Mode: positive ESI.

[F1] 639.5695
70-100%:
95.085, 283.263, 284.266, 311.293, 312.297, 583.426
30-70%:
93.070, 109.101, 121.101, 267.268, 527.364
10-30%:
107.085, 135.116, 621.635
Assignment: Likely inorganic or metal-containing ion. This scan alone may not settle the call. Confidence 0.75. Elutes at 60.5 min.

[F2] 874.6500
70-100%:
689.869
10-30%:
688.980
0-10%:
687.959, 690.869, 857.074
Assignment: Tentative composition C48H93NO10P+. This scan alone may not settle the call. Much of the strong signal is not assigned to this ion. Elutes at 60.9 min.

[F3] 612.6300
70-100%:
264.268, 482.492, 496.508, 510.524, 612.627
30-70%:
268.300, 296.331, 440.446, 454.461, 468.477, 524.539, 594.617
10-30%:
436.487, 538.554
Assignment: Ranked ion formulas (unconfirmed): C39H82NO3+ 0.86. The first would be C39H81NO3 as [M+H]+. Assuming C39H82NO3+: assigned ions: 594.617 C39H80NO2+, 538.554 C35H72NO2+, 524.539 C34H70NO2+, 510.524 C33H68NO2+, 496.508 C32H66NO2+, 482.492 C31H64NO2+, 468.477 C30H62NO2+, 454.461 C29H60NO2+, 440.446 C28H58NO2+, 436.487 C30H62N+, 296.331 C20H42N+, 268.300 C18H38N+, 264.268 C18H34N+. Elutes at 60.0 min.

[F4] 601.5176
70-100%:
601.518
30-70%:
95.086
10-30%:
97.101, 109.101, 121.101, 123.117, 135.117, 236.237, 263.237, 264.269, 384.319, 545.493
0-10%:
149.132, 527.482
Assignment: Ion C39H69O4+, likely [M+H-H2O]+ of C39H70O5; structure open. Confidence 0.82. Elutes at 60.5 min.
Fragment ions: m/z 601.518 precursor; m/z 545.493 C36H65O3+ (loss of C3H4O); m/z 527.482 C36H63O2+ (loss of C3H6O2); m/z 263.237 C18H31O+; m/z 149.132 C11H17+; m/z 135.117 C10H15+; m/z 123.117 C9H15+; m/z 121.101 C9H13+; m/z 109.101 C8H13+; m/z 97.101 C7H13+; m/z 95.086 C7H11+

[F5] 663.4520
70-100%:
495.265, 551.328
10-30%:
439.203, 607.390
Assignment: Likely Tris(2,4-di-tert-butylphenyl)phosphate, CC(C)(C)c1ccc(OP(=O)(Oc2ccc(C(C)(C)C)cc2C(C)(C)C)Oc2ccc(C(C)(C)C)cc2C(C)(C)C)c(C(C)(C)C)c1 (C42H63O4P, [M+H]+). Likely class: Organic phosphoric acids and derivatives. Confidence 0.80. Elutes at 60.2 min.
Candidates for C42H63O4P [M+H]+, with the chance of each: Tris(2,4-di-tert-butylphenyl)phosphate, CC(C)(C)c1ccc(OP(=O)(Oc2ccc(C(C)(C)C)cc2C(C)(C)C)Oc2ccc(C(C)(C)C)cc2C(C)(C)C)c(C(C)(C)C)c1 80%; tris(3,5-ditert-butylphenyl) phosphate, CC(C)(C)c1cc(OP(=O)(Oc2cc(C(C)(C)C)cc(C(C)(C)C)c2)Oc2cc(C(C)(C)C)cc(C(C)(C)C)c2)cc(C(C)(C)C)c1 4%; not listed 16%
Fragment ions: m/z 607.390 C38H56O4P+ (loss of C4H8); m/z 551.328 C34H48O4P+ (loss of C8H16); m/z 495.265 C30H40O4P+ (loss of C12H24); m/z 439.203 C26H32O4P+

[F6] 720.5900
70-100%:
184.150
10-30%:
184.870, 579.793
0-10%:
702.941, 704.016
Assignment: Tentative composition C40H83NO7P+. This scan alone may not settle the call. Much of the strong signal is not assigned to this ion. Elutes at 60.3 min.

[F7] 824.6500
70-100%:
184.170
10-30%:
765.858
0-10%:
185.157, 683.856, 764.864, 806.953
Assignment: Ion C48H91NO7P+, likely [M+H]+ of C48H90NO7P; structure open. This scan alone may not settle the call. Confidence 0.71. Elutes at 60.4 min.
Fragment ions: m/z 184.170 C11H22NO+

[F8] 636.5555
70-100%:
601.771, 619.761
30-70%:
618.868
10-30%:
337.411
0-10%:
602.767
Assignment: Likely inorganic or metal-containing ion. Confidence 0.80. Elutes at 60.4 min.

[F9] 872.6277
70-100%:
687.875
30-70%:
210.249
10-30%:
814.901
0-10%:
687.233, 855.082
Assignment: Tentative composition C48H91NO10P+. This scan alone may not settle the call. Much of the strong signal is not assigned to this ion. Elutes at 60.1 min.

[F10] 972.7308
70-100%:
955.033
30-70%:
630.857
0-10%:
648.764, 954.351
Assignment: Composition C54H102NO13+; not identified further. This scan alone may not settle the call. Much of the strong signal is not assigned to this ion. Elutes at 60.6 min.

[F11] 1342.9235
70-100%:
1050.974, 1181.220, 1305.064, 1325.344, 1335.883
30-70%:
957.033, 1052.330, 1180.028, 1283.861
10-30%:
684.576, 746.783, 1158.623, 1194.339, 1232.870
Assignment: Tentative composition C84H130NO8P2+. This ion alone may not settle the call. Much of the strong signal is not assigned to this ion. Elutes at 60.8 min.

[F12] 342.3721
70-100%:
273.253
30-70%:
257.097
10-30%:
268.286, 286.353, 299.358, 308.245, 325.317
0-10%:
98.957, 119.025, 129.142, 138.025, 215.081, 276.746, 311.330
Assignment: Composition C22H48NO+; not identified further. This scan alone may not settle the call. Much of the strong signal is not assigned to this ion. Elutes at 61.1 min.

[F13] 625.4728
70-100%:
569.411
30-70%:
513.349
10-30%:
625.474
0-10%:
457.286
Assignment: Ranked ion formulas (unconfirmed): C40H66O3P+ 0.16. Precursor loses C4H8 to 569.411. Elutes at 61.2 min.

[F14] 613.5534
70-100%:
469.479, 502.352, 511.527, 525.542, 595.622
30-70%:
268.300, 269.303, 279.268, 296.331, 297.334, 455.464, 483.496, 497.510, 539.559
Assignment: Unknown. Elutes at 60.2 min.

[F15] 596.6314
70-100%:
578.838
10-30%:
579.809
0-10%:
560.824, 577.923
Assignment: Tentative composition C39H82NO2+. This scan alone may not settle the call. Elutes at 60.1 min.

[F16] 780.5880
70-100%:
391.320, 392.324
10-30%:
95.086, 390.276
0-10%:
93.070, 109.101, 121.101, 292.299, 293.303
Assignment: Composition C45H83NO7P+; not identified further. Likely class: Glycerophospholipids. Confidence 1.00. Elutes at 60.5 min.
Fragment ions: m/z 391.320 C25H43O3+; m/z 292.299 C20H38N+; m/z 121.101 C9H13+; m/z 109.101 C8H13+; m/z 95.086 C7H11+; m/z 93.070 C7H9+

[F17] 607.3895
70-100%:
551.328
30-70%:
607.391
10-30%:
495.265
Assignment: Ion C38H56O4P+, likely [M+H]+ of C38H55O4P; structure open. This scan alone may not settle the call. Confidence 0.75. Elutes at 60.9 min.
Candidates for C38H55O4P [M+H]+, with the chance of each: CC(C)(C)c1ccc(OP(=O)(Oc2ccc(C(C)(C)C)cc2C(C)(C)C)Oc2ccc(C(C)(C)C)cc2C(C)(C)C)cc1 (in silico) 11%; (2-tert-butylphenyl) bis(2,4-ditert-butylphenyl) phosphate, CC(C)(C)c1ccc(OP(=O)(Oc2ccccc2C(C)(C)C)Oc2ccc(C(C)(C)C)cc2C(C)(C)C)c(C(C)(C)C)c1 5%; not listed 84%
Fragment ions: m/z 607.391 precursor; m/z 551.328 C34H48O4P+ (loss of C4H8); m/z 495.265 C30H40O4P+ (loss of C8H16)

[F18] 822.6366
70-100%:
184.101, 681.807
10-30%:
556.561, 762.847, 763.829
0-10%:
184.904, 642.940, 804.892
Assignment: Ion C48H89NO7P+, likely [M+H]+ of C48H88NO7P; structure open. This scan alone may not settle the call. Confidence 0.70. Elutes at 60.1 min.

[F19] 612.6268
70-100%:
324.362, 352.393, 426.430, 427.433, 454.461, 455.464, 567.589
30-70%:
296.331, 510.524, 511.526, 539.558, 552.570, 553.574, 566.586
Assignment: Ranked ion formulas (unconfirmed): C39H82NO3+ 0.54. The first would be C39H81NO3 as [M+H]+. Assuming C39H82NO3+: fragment formulas: 566.586 C37H76NO2+, 552.570 C36H74NO2+, 510.524 C33H68NO2+, 454.461 C29H60NO2+, 426.430 C27H56NO2+, 352.393 C24H50N+, 324.362 C22H46N+, 296.331 C20H42N+. Precursor loses C2H6O to 566.586. Elutes at 61.0 min.

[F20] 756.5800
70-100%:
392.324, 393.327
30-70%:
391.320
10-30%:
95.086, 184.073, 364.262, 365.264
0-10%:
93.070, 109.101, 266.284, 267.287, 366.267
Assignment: Low-mass fragments fit 109.101 C8H13+, 95.086 C7H11+. Elutes at 60.2 min.

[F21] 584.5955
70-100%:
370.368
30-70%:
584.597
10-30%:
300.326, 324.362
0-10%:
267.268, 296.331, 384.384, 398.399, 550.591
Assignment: Tentative composition C37H78NO3+. Confidence 0.77. Elutes at 60.9 min.
Fragment ions: m/z 584.597 precursor; m/z 398.399 C25H52NO2+ (loss of C12H26O); m/z 384.384 C24H50NO2+; m/z 370.368 C23H48NO2+; m/z 324.362 C22H46N+; m/z 300.326 C19H42NO+; m/z 296.331 C20H42N+; m/z 267.268 C18H35O+

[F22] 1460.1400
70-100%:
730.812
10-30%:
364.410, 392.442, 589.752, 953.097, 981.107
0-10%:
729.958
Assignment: Composition C82H161N2O14P2+; not identified further. This ion alone may not settle the call. Much of the strong signal is not assigned to this ion. Elutes at 61.1 min.

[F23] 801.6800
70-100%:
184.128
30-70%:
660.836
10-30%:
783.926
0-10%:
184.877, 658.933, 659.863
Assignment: Tentative composition C46H94N2O6P+. This scan alone may not settle the call. Much of the strong signal is not assigned to this ion. Elutes at 61.1 min.

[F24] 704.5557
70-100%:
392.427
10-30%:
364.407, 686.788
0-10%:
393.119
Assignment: Lipid PE O-34:1 (C39H78NO7P, [M+H]+); chains and positions are not fixed. This scan alone may not settle the call. Confidence 0.93. Elutes at 60.9 min.
Fragment ions: m/z 392.427 C27H54N+

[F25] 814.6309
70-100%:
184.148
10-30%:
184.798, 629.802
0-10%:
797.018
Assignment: Tentative composition C46H89NO8P+. This scan alone may not settle the call. Elutes at 61.0 min.

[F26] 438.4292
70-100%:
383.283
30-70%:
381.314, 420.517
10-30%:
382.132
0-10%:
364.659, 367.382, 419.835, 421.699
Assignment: Composition C28H56NO2+; not identified further. This scan alone may not settle the call. Much of the strong signal is not assigned to this ion. Elutes at 60.2 min.

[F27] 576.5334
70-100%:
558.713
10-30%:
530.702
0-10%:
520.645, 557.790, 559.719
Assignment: Composition C37H70NO3+; not identified further. This scan alone may not settle the call. Elutes at 61.1 min.

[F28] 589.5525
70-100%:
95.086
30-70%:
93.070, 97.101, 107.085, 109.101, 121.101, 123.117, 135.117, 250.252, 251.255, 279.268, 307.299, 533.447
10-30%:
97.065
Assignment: Ion C39H73O3+, likely [M+H]+ of C39H72O3; structure open. Confidence 0.87. Elutes at 61.1 min.
Fragment ions: m/z 307.299 C21H39O+; m/z 279.268 C19H35O+; m/z 135.117 C10H15+; m/z 123.117 C9H15+; m/z 121.101 C9H13+; m/z 109.101 C8H13+; m/z 107.085 C8H11+; m/z 97.101 C7H13+; m/z 97.065 C6H9O+; m/z 95.086 C7H11+; m/z 93.070 C7H9+

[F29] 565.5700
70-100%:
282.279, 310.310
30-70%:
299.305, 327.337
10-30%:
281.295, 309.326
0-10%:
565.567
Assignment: [M+H]+ of C36H72N2O2; probably N-[2-(hexadecanoylamino)ethyl]octadecanamide, CCCCCCCCCCCCCCCCCC(=O)NCCNC(=O)CCCCCCCCCCCCCCC or a near isomer. Likely class: Fatty Acyls. Confidence 0.73. Elutes at 60.9 min.
Candidates for C36H72N2O2 [M+H]+, with the chance of each: N-[2-(hexadecanoylamino)ethyl]octadecanamide, CCCCCCCCCCCCCCCCCC(=O)NCCNC(=O)CCCCCCCCCCCCCCC 73%; not listed 27%
Fragment ions: m/z 565.567 precursor; m/z 327.337 C20H43N2O+; m/z 310.310 C20H40NO+; m/z 309.326 C20H41N2+; m/z 299.305 C18H39N2O+; m/z 282.279 C18H36NO+; m/z 281.295 C18H37N2+

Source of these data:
Sample origin: Homo sapiens
Instrument: LTQ Orbitrap Velos
Treatment: icMERS-CoV infection
Material: primary human airway epithelial cells
Time: 48 h
Method: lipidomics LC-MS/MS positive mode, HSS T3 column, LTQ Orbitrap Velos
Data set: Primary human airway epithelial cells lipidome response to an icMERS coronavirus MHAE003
